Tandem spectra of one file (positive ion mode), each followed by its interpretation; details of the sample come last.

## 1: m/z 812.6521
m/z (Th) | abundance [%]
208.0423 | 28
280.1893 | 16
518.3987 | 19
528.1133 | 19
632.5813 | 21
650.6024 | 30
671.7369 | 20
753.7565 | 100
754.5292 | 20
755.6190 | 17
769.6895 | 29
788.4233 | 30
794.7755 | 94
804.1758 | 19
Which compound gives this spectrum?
Best ion formula, uncertain: C47H91NO7P+. A better scan would help confirm this. It comes off at 65.5 min.

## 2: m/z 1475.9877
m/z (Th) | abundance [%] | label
95.0856 | 7 | C7H11+
109.1012 | 4 | C8H13+
121.1012 | 3 | 
123.1166 | 2 | 
135.1167 | 3 | 
176.9921 | 4 | 
256.9582 | 11 | C3H8NaO8P2+
263.2368 | 4 | C18H31O+
265.2522 | 5 | C18H33O+
274.9689 | 100 | C3H10NaO9P2+
599.5048 | 4 | 
601.5184 | 73 | 
603.5338 | 5 | 
875.4802 | 3 | 
What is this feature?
Best ion formula, uncertain: C81H146NaO17P2+. Class: Glycerophospholipids. Confidence 0.71. It comes off at 65.1 min.

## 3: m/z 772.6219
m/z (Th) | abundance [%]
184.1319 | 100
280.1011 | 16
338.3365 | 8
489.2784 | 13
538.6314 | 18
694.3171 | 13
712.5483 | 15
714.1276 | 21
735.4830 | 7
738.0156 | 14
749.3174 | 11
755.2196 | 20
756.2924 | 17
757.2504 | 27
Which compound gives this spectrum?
Best ion formula, uncertain: C44H87NO7P+. It comes off at 65.6 min.

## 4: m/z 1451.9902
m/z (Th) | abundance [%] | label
95.0857 | 6 | C7H11+
97.1011 | 3 | 
109.1013 | 4 | 
121.1012 | 5 | C9H13+
135.1168 | 5 | C10H15+
176.9918 | 3 | 
237.2207 | 3 | 
256.9583 | 12 | C3H8NaO8P2+
265.2518 | 8 | C18H33O+
274.9689 | 100 | C3H10NaO9P2+
575.5027 | 43 | 
577.5177 | 6 | 
601.5193 | 5 | 
603.5341 | 40 | 
What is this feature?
C79H146NaO17P2+; most likely C79H146O17P2 as [M+Na]+. No structure assigned. Class: Glycerophospholipids. Confidence 0.79. It comes off at 65.8 min.

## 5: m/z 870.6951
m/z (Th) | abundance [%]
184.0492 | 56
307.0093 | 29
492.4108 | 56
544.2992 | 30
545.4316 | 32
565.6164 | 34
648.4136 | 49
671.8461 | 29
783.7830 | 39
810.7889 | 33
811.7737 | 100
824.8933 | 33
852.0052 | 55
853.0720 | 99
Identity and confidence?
Best ion formula, uncertain: C50H97NO8P+. It comes off at 65.4 min.

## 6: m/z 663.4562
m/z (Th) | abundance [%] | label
383.1406 | 11 | C22H24O4P+
439.2028 | 49 | C26H32O4P+
495.2653 | 100 | C30H40O4P+
551.3279 | 14 | C34H48O4P+
Annotation?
[M+H]+ of C42H63O4P; probably Tris(2,4-di-tert-butylphenyl)phosphate, CC(C)(C)c1ccc(OP(=O)(Oc2ccc(C(C)(C)C)cc2C(C)(C)C)Oc2ccc(C(C)(C)C)cc2C(C)(C)C)c(C(C)(C)C)c1 or a near isomer. Class: Organic phosphoric acids and derivatives. Confidence 0.83. It comes off at 65.4 min.
Possible structures for C42H63O4P [M+H]+ (probability): Tris(2,4-di-tert-butylphenyl)phosphate, CC(C)(C)c1ccc(OP(=O)(Oc2ccc(C(C)(C)C)cc2C(C)(C)C)Oc2ccc(C(C)(C)C)cc2C(C)(C)C)c(C(C)(C)C)c1: 43%; tris(3,5-ditert-butylphenyl) phosphate, CC(C)(C)c1cc(OP(=O)(Oc2cc(C(C)(C)C)cc(C(C)(C)C)c2)Oc2cc(C(C)(C)C)cc(C(C)(C)C)c2)cc(C(C)(C)C)c1: 3%; other: 54%

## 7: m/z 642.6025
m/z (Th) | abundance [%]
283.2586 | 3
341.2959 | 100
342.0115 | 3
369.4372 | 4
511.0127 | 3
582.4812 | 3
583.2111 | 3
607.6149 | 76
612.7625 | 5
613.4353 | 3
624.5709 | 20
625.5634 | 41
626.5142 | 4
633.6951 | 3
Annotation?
Best ion formula, uncertain: C39H80NO5+. A better scan would help confirm this. Much of the strong signal is not assigned to this ion. It comes off at 64.1 min.

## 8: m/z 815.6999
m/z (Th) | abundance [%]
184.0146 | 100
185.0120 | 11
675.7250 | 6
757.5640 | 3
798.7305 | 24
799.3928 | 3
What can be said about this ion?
Best ion formula, uncertain: C47H96N2O6P+. It comes off at 65.0 min.

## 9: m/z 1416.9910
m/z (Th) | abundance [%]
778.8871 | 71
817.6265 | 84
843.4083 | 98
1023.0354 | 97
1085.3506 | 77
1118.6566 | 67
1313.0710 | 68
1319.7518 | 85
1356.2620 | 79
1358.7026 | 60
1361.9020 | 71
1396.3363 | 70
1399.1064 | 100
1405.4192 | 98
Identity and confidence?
Best ion formula, uncertain: C77H144NO17P2+. A better scan would help confirm this. Much of the strong signal is not assigned to this ion. It comes off at 63.7 min.

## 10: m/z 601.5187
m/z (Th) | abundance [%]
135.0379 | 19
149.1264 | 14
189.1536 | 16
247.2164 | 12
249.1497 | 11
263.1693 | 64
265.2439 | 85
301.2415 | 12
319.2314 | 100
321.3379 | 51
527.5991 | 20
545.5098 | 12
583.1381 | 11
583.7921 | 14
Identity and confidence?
Best ion formula, uncertain: C39H69O4+. A better scan would help confirm this. It comes off at 65.0 min.

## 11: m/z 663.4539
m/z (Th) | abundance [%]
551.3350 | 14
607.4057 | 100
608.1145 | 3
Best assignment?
Ion formula C42H64O4P+; adduct and structure open. A better scan would help confirm this. It comes off at 64.4 min.

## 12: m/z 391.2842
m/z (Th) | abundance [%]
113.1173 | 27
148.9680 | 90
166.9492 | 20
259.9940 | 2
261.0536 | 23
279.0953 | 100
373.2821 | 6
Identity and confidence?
Best ion formula, uncertain: C24H39O4+. A better scan would help confirm this. Much of the strong signal is not assigned to this ion. It comes off at 65.1 min.

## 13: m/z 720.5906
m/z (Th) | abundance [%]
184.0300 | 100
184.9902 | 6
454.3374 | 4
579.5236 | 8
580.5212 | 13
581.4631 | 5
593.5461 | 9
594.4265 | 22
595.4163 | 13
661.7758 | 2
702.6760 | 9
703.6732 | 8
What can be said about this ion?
Best ion formula, uncertain: C40H83NO7P+. A better scan would help confirm this. It comes off at 64.8 min.

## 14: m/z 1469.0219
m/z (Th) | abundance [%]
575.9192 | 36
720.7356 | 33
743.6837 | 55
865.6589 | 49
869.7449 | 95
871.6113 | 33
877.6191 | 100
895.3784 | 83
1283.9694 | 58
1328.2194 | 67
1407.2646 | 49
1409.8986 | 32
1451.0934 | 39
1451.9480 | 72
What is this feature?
Best ion formula, uncertain: C81H148NO17P2+. Much of the strong signal is not assigned to this ion. It comes off at 64.3 min.

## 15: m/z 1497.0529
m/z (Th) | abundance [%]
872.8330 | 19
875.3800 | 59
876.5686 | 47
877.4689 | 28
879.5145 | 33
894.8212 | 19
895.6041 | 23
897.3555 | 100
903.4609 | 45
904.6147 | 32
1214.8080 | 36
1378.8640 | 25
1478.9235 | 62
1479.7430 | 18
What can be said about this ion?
Best ion formula, uncertain: C83H152NO17P2+. Much of the strong signal is not assigned to this ion. It comes off at 65.5 min.

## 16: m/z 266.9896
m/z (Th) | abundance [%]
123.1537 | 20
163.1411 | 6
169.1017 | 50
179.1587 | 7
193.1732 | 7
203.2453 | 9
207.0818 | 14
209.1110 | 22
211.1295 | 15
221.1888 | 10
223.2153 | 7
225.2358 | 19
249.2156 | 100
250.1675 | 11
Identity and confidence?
Reads as inorganic or metal-containing ion. A better scan would help confirm this. Confidence 0.78. It comes off at 63.9 min.

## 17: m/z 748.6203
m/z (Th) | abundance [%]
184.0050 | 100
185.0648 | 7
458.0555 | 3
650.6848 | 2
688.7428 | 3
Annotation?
Best ion formula, uncertain: C42H87NO7P+. A better scan would help confirm this. Much of the strong signal is not assigned to this ion. It comes off at 65.0 min.

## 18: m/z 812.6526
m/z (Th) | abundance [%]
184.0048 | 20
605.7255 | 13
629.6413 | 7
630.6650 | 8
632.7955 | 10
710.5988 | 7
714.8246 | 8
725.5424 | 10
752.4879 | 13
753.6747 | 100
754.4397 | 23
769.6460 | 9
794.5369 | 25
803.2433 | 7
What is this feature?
Best ion formula, uncertain: C47H91NO7P+. A better scan would help confirm this. It comes off at 64.5 min.

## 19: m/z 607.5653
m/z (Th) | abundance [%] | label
95.0856 | 40 | C7H11+
97.1013 | 21 | C7H13+
109.1012 | 30 | C8H13+
111.1168 | 13 | C8H15+
123.1168 | 18 | C9H15+
125.1324 | 2 | C9H17+
137.1324 | 9 | C10H17+
151.1480 | 4 | C11H19+
165.1640 | 2 | C12H21+
193.1949 | 1 | 
249.2576 | 5 | C18H33+
267.2678 | 16 | C18H35O+
495.2645 | 3 | 
607.5652 | 100 | C39H75O4+ (precursor)
Identity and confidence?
Ion formula C39H75O4+; adduct and structure open. Class: Glycerolipids. Confidence 1.00. It comes off at 64.1 min.

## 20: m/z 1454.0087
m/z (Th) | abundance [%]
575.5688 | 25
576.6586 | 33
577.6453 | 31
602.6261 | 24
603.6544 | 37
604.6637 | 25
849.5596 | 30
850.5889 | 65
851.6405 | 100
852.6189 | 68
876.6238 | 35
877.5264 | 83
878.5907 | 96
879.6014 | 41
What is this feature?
Best ion formula, uncertain: C81H147O17P2+. This ion alone may not settle the call. Much of the strong signal is not assigned to this ion. It comes off at 64.9 min.

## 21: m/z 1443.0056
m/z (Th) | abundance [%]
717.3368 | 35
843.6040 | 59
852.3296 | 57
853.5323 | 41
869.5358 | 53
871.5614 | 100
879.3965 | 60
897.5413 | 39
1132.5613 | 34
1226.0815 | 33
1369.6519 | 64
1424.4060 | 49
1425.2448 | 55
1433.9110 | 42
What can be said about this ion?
Best ion formula, uncertain: C79H146NO17P2+. Much of the strong signal is not assigned to this ion. It comes off at 64.0 min.

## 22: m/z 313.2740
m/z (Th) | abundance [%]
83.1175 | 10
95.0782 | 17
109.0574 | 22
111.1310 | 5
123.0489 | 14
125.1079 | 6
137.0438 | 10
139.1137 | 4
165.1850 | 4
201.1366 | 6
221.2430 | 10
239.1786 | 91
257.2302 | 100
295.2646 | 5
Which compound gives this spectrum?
Best ion formula, uncertain: C19H37O3+. A better scan would help confirm this. Much of the strong signal is not assigned to this ion. It comes off at 64.3 min.

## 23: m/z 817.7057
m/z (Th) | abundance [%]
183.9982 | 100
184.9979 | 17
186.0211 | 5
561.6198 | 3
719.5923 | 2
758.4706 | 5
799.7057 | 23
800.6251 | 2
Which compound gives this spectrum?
Best ion formula, uncertain: C47H96N2O6P+. The selected precursor is its M+2 isotope peak. It comes off at 64.0 min.

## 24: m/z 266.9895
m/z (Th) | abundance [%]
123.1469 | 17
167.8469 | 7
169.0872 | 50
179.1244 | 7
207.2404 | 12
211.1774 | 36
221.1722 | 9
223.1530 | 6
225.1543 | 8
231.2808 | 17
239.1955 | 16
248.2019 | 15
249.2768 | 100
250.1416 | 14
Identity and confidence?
Reads as inorganic or metal-containing ion. A better scan would help confirm this. Confidence 0.78. It comes off at 65.0 min.

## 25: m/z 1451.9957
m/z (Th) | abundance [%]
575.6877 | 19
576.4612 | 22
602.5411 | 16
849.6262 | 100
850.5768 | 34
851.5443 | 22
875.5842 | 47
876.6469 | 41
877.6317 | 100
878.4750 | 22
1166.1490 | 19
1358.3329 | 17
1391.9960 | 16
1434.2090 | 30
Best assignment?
Best ion formula, uncertain: C81H145O17P2+. This ion alone may not settle the call. Much of the strong signal is not assigned to this ion. It comes off at 64.4 min.

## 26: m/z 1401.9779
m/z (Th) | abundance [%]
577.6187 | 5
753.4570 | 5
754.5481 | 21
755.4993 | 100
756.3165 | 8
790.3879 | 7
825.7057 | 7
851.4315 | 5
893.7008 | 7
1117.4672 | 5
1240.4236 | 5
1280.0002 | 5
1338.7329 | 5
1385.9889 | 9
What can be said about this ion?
Best ion formula, uncertain: C77H143O17P2+. This ion alone may not settle the call. Much of the strong signal is not assigned to this ion. It comes off at 64.6 min.

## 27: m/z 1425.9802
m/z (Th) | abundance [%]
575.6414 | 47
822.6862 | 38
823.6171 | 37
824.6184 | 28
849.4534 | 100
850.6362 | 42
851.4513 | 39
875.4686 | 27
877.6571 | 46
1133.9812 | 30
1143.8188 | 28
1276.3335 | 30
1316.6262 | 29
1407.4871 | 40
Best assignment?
Best ion formula, uncertain: C79H143O17P2+. This ion alone may not settle the call. Much of the strong signal is not assigned to this ion. It comes off at 64.0 min.

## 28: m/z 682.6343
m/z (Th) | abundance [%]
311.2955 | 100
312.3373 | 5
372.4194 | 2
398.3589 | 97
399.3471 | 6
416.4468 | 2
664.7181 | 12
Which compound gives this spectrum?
Ion formula C42H84NO5+; adduct and structure open. It comes off at 64.5 min.

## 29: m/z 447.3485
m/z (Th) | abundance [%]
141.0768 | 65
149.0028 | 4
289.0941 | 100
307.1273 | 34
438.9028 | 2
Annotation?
Best ion formula, uncertain: C28H47O4+. A better scan would help confirm this. Much of the strong signal is not assigned to this ion. It comes off at 65.4 min.

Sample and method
Species: Homo sapiens
Instrument: LTQ Orbitrap Velos
Preparation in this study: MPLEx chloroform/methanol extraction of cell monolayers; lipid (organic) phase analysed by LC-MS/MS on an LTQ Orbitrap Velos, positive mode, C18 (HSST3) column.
Material: cultured lung cells, lipid extract
Time: 0 h
Treatment: mock infection
Strain: Calu-3
Method: lipidomics LC-MS/MS, positive mode, C18 column, LTQ Orbitrap Velos
Extract: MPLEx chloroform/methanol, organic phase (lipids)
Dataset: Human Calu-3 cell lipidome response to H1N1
